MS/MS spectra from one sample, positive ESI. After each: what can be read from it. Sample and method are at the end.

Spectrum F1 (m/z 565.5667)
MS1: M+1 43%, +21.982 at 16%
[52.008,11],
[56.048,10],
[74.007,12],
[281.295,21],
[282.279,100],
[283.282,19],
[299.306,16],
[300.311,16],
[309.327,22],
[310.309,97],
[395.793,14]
Tentative composition C36H73N2O2+. The call may need more than this one scan. Elutes at 2303 s. CE 30.

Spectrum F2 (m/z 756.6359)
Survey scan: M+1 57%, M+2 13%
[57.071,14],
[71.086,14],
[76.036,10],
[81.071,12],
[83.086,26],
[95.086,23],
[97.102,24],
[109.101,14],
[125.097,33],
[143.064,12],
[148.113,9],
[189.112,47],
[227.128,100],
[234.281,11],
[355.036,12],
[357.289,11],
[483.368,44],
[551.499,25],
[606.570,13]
Likely formula C44H82O8 ([M+NH4]+, ion C44H86NO8+). Class: Glycerolipids. Elutes at 2319 s. CE 30.
Structure candidates for C44H82O8 [M+NH4]+, most likely first: CCCCCCCCCCCCCCCC(=O)OCC(COC(=O)CCCCCCCCCCCCCCC)OC(=O)CC(C)CCC(C)C(=O)O: 5%; none of these: 95%
Annotated peaks: 57.071: C4H9+; 71.086: C5H11+; 81.071: C6H9+; 83.086: C6H11+; 95.086: C7H11+; 97.102: C7H13+; 109.101: C8H13+; 125.097: C8H13O+; 189.112: C9H17O4+; 227.128: C12H19O4+; 483.368: C28H51O6+

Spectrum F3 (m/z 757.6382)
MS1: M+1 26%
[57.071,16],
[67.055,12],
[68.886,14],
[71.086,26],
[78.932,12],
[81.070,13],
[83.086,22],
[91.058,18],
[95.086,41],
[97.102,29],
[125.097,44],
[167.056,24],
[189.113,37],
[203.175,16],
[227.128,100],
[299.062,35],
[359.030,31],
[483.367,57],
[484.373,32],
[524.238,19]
Tentative composition C44H86NO8+. Elutes at 2322 s. CE 30.

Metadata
Source given for the study: Reticulitermes speratus
MS platform: Q Exactive
Sample metadata: sex: male; tissue: Primary king midgut content; organism: Reticulitermes speratus; isolate: PKMC_MT548
